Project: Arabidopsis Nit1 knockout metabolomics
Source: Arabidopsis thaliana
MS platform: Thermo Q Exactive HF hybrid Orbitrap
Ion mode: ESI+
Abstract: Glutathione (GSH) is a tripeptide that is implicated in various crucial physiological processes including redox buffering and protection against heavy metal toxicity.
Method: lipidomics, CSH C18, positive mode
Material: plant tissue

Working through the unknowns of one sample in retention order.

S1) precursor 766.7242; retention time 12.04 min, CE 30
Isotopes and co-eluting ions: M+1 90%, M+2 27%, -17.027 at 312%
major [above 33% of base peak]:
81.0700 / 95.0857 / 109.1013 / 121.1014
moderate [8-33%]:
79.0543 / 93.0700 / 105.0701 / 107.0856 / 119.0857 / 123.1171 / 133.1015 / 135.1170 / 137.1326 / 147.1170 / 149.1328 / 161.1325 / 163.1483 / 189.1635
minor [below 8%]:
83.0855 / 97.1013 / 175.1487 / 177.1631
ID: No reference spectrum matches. No formula scored well. By mass alone: 163.1483 C12H19+, 161.1325 C12H17+, 149.1328 C11H17+, 147.1170 C11H15+, 137.1326 C10H17+, 133.1015 C10H13+, 123.1171 C9H15+, 119.0857 C9H11+, 109.1013 C8H13+, 107.0856 C8H11+, 105.0701 C8H9+, 97.1013 C7H13+, 95.0857 C7H11+, 93.0700 C7H9+, 83.0855 C6H11+, 81.0700 C6H9+, 79.0543 C6H7+.

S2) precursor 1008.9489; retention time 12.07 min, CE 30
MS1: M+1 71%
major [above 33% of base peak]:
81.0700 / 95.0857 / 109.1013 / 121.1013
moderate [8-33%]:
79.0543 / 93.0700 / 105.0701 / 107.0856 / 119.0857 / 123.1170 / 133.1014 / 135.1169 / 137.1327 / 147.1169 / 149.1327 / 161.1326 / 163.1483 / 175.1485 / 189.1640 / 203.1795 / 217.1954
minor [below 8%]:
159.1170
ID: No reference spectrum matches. No formula scored well. By mass alone: 163.1483 C12H19+, 161.1326 C12H17+, 159.1170 C12H15+, 149.1327 C11H17+, 147.1169 C11H15+, 137.1327 C10H17+, 133.1014 C10H13+, 123.1170 C9H15+, 119.0857 C9H11+, 109.1013 C8H13+, 107.0856 C8H11+, 105.0701 C8H9+, 95.0857 C7H11+, 93.0700 C7H9+, 81.0700 C6H9+, 79.0543 C6H7+.

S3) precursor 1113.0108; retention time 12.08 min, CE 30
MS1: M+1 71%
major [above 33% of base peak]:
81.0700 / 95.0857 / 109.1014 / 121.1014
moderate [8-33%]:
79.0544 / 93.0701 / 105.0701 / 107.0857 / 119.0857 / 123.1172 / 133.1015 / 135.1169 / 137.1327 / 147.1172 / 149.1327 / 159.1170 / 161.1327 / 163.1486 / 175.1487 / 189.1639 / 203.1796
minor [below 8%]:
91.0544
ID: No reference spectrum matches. No formula scored well. By mass alone: 163.1486 C12H19+, 161.1327 C12H17+, 159.1170 C12H15+, 149.1327 C11H17+, 147.1172 C11H15+, 137.1327 C10H17+, 133.1015 C10H13+, 123.1172 C9H15+, 119.0857 C9H11+, 109.1014 C8H13+, 107.0857 C8H11+, 105.0701 C8H9+, 95.0857 C7H11+, 93.0701 C7H9+, 91.0544 C7H7+, 81.0700 C6H9+, 79.0544 C6H7+.
